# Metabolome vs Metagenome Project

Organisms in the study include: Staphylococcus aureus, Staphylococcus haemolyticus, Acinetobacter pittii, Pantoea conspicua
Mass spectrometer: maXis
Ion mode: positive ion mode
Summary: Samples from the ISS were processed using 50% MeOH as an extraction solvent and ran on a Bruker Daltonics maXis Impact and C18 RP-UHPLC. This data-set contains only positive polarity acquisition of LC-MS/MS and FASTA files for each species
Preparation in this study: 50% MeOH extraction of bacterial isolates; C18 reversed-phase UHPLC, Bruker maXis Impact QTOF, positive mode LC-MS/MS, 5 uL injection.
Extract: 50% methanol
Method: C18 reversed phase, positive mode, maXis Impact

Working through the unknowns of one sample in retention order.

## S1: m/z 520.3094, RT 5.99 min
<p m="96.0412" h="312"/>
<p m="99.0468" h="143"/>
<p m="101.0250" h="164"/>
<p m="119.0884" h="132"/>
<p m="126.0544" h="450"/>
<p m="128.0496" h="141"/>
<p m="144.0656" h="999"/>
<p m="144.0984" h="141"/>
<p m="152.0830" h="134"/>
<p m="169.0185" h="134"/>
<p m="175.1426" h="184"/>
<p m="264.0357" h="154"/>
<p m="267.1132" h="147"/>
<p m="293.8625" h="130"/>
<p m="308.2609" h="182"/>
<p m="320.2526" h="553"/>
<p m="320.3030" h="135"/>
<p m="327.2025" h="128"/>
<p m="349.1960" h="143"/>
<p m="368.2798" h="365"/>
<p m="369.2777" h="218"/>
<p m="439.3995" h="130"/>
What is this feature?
The ion is C25H46NO10+. A better scan would help confirm this.

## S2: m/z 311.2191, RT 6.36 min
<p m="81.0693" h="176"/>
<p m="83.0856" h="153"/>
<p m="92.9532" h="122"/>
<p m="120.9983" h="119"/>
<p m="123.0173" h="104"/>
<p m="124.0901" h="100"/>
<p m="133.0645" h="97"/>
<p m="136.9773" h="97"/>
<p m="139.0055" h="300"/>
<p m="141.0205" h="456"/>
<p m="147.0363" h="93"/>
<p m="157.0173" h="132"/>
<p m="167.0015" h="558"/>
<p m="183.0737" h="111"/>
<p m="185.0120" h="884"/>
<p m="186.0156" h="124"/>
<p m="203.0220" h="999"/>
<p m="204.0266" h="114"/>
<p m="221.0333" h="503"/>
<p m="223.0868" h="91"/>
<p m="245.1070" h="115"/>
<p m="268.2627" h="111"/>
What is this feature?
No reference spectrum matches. No formula scored well. By mass alone: 83.0856 C6H11+, 81.0693 C6H9+.

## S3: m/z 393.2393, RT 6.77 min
<p m="71.0618" h="94"/>
<p m="86.0931" h="91"/>
<p m="94.9894" h="97"/> CH4O3P+
<p m="100.9741" h="86"/>
<p m="105.0688" h="86"/>
<p m="112.9999" h="993"/> CH6O4P+
<p m="130.0526" h="133"/>
<p m="149.0396" h="93"/>
<p m="169.0259" h="999"/> C4H10O5P+
<p m="170.0254" h="106"/>
<p m="229.0676" h="91"/>
<p m="236.9568" h="109"/>
<p m="237.0333" h="87"/>
<p m="269.9766" h="96"/>
<p m="285.1365" h="99"/>
<p m="307.9373" h="89"/>
<p m="309.1699" h="97"/>
<p m="311.1638" h="117"/>
<p m="318.8282" h="86"/>
<p m="321.8774" h="86"/>
<p m="349.0957" h="112"/>
<p m="381.2010" h="92"/>
What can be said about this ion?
Best ion formula, uncertain: C19H38O6P+. Estimated probability 0.55.
